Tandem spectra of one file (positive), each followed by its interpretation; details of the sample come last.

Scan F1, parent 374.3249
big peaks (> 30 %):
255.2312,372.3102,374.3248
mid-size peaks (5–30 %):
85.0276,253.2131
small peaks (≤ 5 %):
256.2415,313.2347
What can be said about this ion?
Tentative composition C21H44NO4+. This scan alone may not settle the call. tR 343 s.

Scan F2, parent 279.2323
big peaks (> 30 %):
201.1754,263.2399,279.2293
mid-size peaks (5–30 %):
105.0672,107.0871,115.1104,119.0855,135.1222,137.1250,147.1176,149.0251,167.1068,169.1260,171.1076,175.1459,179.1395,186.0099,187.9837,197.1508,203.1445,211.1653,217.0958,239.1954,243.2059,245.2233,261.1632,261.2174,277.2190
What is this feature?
Ion formula C18H31O2+; adduct and structure open. This scan alone may not settle the call. Some main peaks are unassigned, so the spectrum may be mixed. tR 366 s.

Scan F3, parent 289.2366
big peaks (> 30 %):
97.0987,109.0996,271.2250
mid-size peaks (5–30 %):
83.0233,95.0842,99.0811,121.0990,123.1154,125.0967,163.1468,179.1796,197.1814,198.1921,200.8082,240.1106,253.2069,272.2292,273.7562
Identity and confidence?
A weak lead: MG 13:0, C16H32O4, [M+H]+. (p = 0.56). tR 368 s.
Fragment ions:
- m/z 271.2250 C16H31O3+ (H2O lost)
- m/z 179.1796 C13H23+ (C3H10O4 lost)
- m/z 125.0967 C8H13O+ (C8H20O3 lost)
- m/z 123.1154 C9H15+ (C7H18O4 lost)
- m/z 99.0811 C6H11O+ (C10H22O3 lost)
- m/z 95.0842 C7H11+ (C9H22O4 lost)

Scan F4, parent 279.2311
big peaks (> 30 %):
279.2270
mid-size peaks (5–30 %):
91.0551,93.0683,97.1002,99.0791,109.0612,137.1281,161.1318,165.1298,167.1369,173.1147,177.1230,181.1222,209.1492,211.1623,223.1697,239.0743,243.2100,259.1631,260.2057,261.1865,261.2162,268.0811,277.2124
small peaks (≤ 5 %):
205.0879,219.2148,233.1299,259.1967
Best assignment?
Precursor loses 2 H2O to 243.2100, C4H8 to 223.1697. By mass alone: 97.1002 C7H13+, 91.0551 C7H7+. Commonly read as 91.0551 (benzyl or tropylium), though other structures fit. Formula: undetermined. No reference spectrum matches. tR 360 s.

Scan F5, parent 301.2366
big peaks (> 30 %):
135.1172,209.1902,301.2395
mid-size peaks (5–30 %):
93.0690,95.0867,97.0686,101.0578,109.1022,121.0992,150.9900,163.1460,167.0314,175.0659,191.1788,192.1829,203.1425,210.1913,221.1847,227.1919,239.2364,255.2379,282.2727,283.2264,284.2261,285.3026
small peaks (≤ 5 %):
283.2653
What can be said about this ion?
Probably MG 14:1, C17H32O4, as [M+H]+. (p = 0.75). tR 363 s.
Fragment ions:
- m/z 301.2395 precursor
- m/z 283.2264 C17H31O3+ (H2O lost)
- m/z 239.2364 C16H31O+ (CH2O3 lost)
- m/z 209.1902 C14H25O+ (C3H8O3 lost)
- m/z 203.1425 C14H19O+ (C3H14O3 lost)
- m/z 191.1788 C14H23+ (C3H10O4 lost)
- m/z 135.1172 C10H15+ (C7H18O4 lost)
- m/z 109.1022 C8H13+ (C9H20O4 lost)
- m/z 93.0690 C7H9+

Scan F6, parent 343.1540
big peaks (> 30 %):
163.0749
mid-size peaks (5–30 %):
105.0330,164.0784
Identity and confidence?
Tentatively Di(propylene glycol) dibenzoate, CC(COCC(C)OC(=O)c1ccccc1)OC(=O)c1ccccc1 (C20H22O5, [M+H]+). Likely class: Benzene and substituted derivatives. (p = 0.61). tR 367 s.
Structure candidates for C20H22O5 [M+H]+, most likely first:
- Di(propylene glycol) dibenzoate, CC(COCC(C)OC(=O)c1ccccc1)OC(=O)c1ccccc1 0.61
- 2-(2-benzoyloxypropoxy)propyl benzoate, CC(COC(=O)c1ccccc1)OCC(C)OC(=O)c1ccccc1 0.11
- 3-(3-benzoyloxypropoxy)propyl benzoate, O=C(OCCCOCCCOC(=O)c1ccccc1)c1ccccc1 0.10
- 2-(1-benzoyloxypropan-2-yloxy)propyl benzoate, CC(COC(=O)c1ccccc1)OC(C)COC(=O)c1ccccc1 0.09
- not listed 0.09
Fragment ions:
- m/z 163.0749 C10H11O2+ (C10H12O3 lost)
- m/z 105.0330 C7H5O+

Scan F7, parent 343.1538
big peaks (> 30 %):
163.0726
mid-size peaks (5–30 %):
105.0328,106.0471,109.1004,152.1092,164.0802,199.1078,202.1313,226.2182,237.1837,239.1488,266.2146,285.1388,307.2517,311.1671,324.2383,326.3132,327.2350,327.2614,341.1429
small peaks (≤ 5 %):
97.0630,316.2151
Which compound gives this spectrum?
Ion formula C20H23O5+; adduct and structure open. Some main peaks are unassigned, so the spectrum may be mixed. tR 362 s.

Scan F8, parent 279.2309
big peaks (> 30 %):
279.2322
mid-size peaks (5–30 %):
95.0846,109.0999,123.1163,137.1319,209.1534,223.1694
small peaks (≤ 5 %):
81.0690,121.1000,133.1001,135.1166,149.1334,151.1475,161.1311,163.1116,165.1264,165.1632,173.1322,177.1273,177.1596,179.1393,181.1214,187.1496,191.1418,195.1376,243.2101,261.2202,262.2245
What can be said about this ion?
Probably FA 18:3, C18H30O2, as [M+H]+. (p = 0.79). tR 357 s.
Fragment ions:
- m/z 279.2322 precursor
- m/z 261.2202 C18H29O+ (H2O lost)
- m/z 243.2101 C18H27+ (2 H2O lost)
- m/z 223.1694 C14H23O2+ (C4H8 lost)
- m/z 209.1534 C13H21O2+ (C5H10 lost)
- m/z 195.1376 C12H19O2+ (C6H12 lost)
- m/z 191.1418 C13H19O+ (C5H12O lost)
- m/z 181.1214 C11H17O2+ (C7H14 lost)
- m/z 177.1273 C12H17O+ (C6H14O lost)
- m/z 165.1632 C12H21+ (C6H10O2 lost)
- m/z 165.1264 C11H17O+ (C7H14O lost)
- m/z 163.1116 C11H15O+ (C7H16O lost)
- m/z 161.1311 C12H17+ (C6H14O2 lost)
- m/z 151.1475 C11H19+ (C7H12O2 lost)
- m/z 149.1334 C11H17+ (C7H14O2 lost)
- m/z 137.1319 C10H17+ (C8H14O2 lost)
- m/z 135.1166 C10H15+ (C8H16O2 lost)
- m/z 133.1001 C10H13+ (C8H18O2 lost)
- m/z 123.1163 C9H15+ (C9H16O2 lost)
- m/z 121.1000 C9H13+ (C9H18O2 lost)
- m/z 109.0999 C8H13+ (C10H18O2 lost)
- m/z 95.0846 C7H11+ (C11H20O2 lost)
- m/z 81.0690 C6H9+ (C12H22O2 lost)

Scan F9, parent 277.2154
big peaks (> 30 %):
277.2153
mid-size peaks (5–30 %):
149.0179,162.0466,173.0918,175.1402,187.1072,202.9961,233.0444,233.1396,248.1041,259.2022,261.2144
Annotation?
Tentative composition C18H29O2+. This scan alone may not settle the call. tR 342 s.

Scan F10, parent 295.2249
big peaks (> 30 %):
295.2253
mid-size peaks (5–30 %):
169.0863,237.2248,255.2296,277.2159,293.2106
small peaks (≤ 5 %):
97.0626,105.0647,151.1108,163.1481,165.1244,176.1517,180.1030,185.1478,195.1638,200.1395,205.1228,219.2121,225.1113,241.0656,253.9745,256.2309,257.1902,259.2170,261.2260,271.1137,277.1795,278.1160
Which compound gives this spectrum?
Ion formula C18H31O3+; adduct and structure open. This scan alone may not settle the call. tR 361 s.

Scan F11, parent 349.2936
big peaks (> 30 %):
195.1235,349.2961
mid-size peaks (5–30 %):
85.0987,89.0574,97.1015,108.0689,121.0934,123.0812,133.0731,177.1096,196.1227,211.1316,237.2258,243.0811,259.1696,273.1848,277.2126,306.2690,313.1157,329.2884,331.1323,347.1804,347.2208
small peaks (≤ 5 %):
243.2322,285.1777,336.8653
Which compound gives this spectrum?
Ion formula C19H41O5+; adduct and structure open. This scan alone may not settle the call. tR 344 s.

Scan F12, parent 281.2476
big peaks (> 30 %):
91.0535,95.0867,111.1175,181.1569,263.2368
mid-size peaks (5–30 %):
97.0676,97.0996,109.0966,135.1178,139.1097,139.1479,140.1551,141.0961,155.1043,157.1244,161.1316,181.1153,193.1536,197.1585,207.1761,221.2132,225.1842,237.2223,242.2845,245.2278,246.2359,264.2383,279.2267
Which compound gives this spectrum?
Ion formula C18H33O2+; adduct and structure open. tR 370 s.

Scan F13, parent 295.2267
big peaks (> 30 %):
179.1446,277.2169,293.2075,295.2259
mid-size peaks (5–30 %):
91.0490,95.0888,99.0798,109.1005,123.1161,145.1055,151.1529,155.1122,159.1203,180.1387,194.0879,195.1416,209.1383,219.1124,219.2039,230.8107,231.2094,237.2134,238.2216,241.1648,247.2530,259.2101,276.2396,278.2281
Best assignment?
Ion formula C18H31O3+; adduct and structure open. tR 365 s.

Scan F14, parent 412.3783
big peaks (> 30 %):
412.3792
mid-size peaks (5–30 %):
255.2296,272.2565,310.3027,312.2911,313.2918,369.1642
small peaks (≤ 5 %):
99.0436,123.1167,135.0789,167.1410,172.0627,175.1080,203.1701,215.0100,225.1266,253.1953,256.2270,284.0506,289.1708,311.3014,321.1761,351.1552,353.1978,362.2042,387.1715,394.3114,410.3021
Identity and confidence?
Tentative composition C25H50NO3+. (p = 0.58). tR 365 s.
Fragment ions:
- m/z 412.3792 precursor
- m/z 312.2911 C19H38NO2+ (C6H12O lost)
- m/z 272.2565 C16H34NO2+ (C9H16O lost)
- m/z 256.2270 C15H30NO2+ (C10H20O lost)
- m/z 255.2296 C16H31O2+ (C9H19NO lost)
- m/z 123.1167 C9H15+
- m/z 99.0436 C5H7O2+

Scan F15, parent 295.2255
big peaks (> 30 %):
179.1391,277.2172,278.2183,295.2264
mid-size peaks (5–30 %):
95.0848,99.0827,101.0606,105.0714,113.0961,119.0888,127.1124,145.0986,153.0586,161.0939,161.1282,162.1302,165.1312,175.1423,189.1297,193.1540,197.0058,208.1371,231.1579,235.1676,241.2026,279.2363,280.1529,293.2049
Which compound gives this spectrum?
Ion formula C18H31O3+; adduct and structure open. tR 367 s.

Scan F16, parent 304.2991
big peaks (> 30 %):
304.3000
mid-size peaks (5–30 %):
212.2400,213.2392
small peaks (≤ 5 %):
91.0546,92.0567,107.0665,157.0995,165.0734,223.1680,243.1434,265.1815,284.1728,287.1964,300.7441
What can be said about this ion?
Ion formula C21H38N+; adduct and structure open. This scan alone may not settle the call. tR 356 s.

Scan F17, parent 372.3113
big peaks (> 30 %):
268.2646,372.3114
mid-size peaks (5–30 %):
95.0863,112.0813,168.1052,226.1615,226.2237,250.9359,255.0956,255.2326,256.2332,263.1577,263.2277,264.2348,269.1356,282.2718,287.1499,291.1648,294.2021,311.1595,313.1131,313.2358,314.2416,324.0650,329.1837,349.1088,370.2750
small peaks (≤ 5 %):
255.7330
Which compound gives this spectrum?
Tentative composition C21H42NO4+. tR 346 s.

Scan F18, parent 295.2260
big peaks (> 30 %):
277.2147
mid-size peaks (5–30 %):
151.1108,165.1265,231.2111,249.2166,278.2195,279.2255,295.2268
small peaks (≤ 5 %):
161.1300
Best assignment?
C18H31O3+; most likely C18H30O3 as [M+H]+. No structure assigned. (p = 0.90). tR 371 s.
Fragment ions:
- m/z 295.2268 precursor
- m/z 277.2147 C18H29O2+ (H2O lost)
- m/z 231.2111 C17H27+ (CH2O2 + H2O lost)
- m/z 165.1265 C11H17O+ (C7H14O2 lost)
- m/z 151.1108 C10H15O+ (C8H16O2 lost)

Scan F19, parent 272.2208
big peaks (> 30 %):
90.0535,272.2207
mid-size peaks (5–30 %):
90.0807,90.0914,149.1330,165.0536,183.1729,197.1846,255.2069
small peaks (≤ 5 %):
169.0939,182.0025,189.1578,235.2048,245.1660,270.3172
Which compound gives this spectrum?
C15H30NO3+; most likely C15H29NO3 as [M+H]+. No structure assigned. Likely class: Carboxylic acids and derivatives. (p = 0.90). tR 348 s.
Structure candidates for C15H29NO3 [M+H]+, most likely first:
- 2-(dodecanoylamino)propanoic acid, CCCCCCCCCCCC(=O)NC(C)C(=O)O 0.14
- N-Dodecanoyl-N-methylglycine, CCCCCCCCCCCC(=O)N(C)CC(=O)O 0.05
- not listed 0.81
Fragment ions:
- m/z 272.2207 precursor
- m/z 183.1729 C12H23O+ (C3H7NO2 lost)
- m/z 149.1330 C11H17+ (C4H13NO3 lost)
- m/z 90.0914 C4H12NO+ (C11H18O2 lost)
- m/z 90.0535 C3H8NO2+ (C12H22O lost)

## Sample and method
Organism or sample type: Homo sapiens
Mass spectrometer: maXis
Preparation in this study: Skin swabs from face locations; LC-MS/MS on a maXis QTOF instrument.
Material: facial skin swab
Time: end of washout, week 4
Treatment: no cleanser (washout, water only)
Study: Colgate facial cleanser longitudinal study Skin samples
